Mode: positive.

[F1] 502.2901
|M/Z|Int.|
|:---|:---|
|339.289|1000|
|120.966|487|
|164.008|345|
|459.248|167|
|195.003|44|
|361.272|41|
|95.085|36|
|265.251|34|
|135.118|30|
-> Likely formula C23H46NO7P ([M+Na]+, ion C23H46NNaO7P+). Class: Glycerophospholipids. Estimated probability 0.98. Observed at 1233 s.
Fragment ions: 164.008 = C2H8NNaO4P+; 195.003 = C3H9NaO6P+; 339.289 = C21H39O3+; 361.272 = C21H38NaO3+; 459.248 = C21H41NaO7P+ (C2H5N lost)

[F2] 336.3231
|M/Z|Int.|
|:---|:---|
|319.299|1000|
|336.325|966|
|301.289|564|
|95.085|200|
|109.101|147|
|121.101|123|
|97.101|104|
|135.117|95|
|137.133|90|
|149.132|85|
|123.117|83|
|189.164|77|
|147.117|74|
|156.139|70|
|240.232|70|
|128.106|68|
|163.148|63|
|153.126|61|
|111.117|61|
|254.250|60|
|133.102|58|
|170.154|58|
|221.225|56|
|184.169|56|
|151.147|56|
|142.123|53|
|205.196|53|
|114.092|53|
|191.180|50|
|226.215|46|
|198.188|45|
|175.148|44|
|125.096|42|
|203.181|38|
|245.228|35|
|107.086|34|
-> Low-mass fragments fit 135.117 C10H15+, 133.102 C10H13+, 123.117 C9H15+, 121.101 C9H13+, 114.092 C6H12NO+, 111.117 C8H15+, 109.101 C8H13+, 97.101 C7H13+, 95.085 C7H11+. Observed at 1234 s.

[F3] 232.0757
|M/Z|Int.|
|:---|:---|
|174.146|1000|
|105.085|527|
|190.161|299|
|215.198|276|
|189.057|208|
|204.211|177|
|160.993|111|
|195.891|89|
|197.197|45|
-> Composition C16H10NO+; not identified further. A better scan would help confirm this. Some main peaks are unassigned, so the spectrum may be mixed. Observed at 1247 s.

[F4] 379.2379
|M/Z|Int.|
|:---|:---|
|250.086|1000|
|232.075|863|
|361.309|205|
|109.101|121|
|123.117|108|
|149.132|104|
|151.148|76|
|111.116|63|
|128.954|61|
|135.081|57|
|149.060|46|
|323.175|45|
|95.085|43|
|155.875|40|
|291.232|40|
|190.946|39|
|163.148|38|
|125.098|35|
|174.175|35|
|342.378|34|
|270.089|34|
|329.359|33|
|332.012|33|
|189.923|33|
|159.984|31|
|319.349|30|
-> [M+NH4]+ of C24H27NO2; best candidate, uncertain: Octocrylene, CCCCC(CC)COC(=O)C(C#N)=C(c1ccccc1)c1ccccc1. Class: Benzene and substituted derivatives. Estimated probability 0.70. Observed at 1247 s.
Fragment ions: 95.085 = C7H11+; 109.101 = C8H13+; 111.116 = C8H15+; 123.117 = C9H15+; 135.081 = C9H11O+; 149.060 = C9H9O2+; 149.132 = C11H17+; 151.148 = C11H19+; 250.086 = C16H12NO2+; 323.175 = C20H23N2O2+ (C4H8 lost)
Chance of each structure for C24H27NO2 [M+NH4]+: Octocrylene, CCCCC(CC)COC(=O)C(C#N)=C(c1ccccc1)c1ccccc1: 70%; octan-2-yl 2-cyano-3,3-diphenylprop-2-enoate, CCCCCCC(C)OC(=O)C(C#N)=C(c1ccccc1)c1ccccc1: 14%; octyl 2-cyano-3,3-diphenylprop-2-enoate, CCCCCCCCOC(=O)C(C#N)=C(c1ccccc1)c1ccccc1: 3%; not listed: 13%

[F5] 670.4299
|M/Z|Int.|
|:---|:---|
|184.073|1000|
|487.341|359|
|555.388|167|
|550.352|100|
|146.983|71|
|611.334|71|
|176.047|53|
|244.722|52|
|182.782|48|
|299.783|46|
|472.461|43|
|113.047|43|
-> Ranked ion formulas (unconfirmed): C39H60NO8+ (score 0.39, explains 71%). Observed at 1261 s.

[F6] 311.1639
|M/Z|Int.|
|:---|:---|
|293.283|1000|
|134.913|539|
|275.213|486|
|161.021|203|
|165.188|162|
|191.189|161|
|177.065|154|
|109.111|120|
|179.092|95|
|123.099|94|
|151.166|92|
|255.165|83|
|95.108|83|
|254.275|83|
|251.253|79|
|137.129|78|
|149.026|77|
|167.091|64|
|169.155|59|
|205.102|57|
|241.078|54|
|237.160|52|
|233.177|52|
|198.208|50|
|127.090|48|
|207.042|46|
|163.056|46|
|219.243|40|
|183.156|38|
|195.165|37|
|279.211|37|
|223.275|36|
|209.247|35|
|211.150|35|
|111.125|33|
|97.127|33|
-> Composition C20H23O3+; not identified further. A better scan would help confirm this. Some main peaks are unassigned, so the spectrum may be mixed. Observed at 1268 s.

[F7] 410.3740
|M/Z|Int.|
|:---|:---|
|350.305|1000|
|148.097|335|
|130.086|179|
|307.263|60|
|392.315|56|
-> Low-mass fragments fit 148.097 C6H14NO3+, 130.086 C6H12NO2+. Observed at 1290 s.

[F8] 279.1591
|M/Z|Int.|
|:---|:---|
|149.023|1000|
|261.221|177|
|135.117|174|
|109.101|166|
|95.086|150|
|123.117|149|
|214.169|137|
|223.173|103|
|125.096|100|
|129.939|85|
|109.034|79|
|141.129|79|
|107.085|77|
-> Likely formula C16H22O4 ([M+H]+, ion C16H23O4+). Class: Benzene and substituted derivatives. Estimated probability 0.90. Observed at 1293 s.
Fragment ions: 95.086 = C7H11+; 107.085 = C8H11+; 109.101 = C8H13+; 123.117 = C9H15+; 125.096 = C8H13O+; 135.117 = C10H15+; 149.023 = C8H5O3+
Chance of each structure for C16H22O4 [M+H]+: Dibutyl phthalate, CCCCOC(=O)c1ccccc1C(=O)OCCCC: 30%; Diisobutyl phthalate, CC(C)COC(=O)c1ccccc1C(=O)OCC(C)C: 7%; MEHP, CCCCC(CC)COC(=O)c1ccccc1C(=O)O: 5%; not listed: 58%

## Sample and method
Source: Homo sapiens
Mass spectrometer: LTQ Orbitrap Velos
Study design: Primary human lung fibroblasts were infected with recombinant MERS coronavirus (icMERS-CoV) or mock-infected, and cells were collected over a 0 to 48 h time course for lipidomics. The design compares infected with time-matched mock cells, with five replicates per condition.
Time: 24 h
Material: primary lung fibroblasts
Treatment: icMERS-CoV infection
Method: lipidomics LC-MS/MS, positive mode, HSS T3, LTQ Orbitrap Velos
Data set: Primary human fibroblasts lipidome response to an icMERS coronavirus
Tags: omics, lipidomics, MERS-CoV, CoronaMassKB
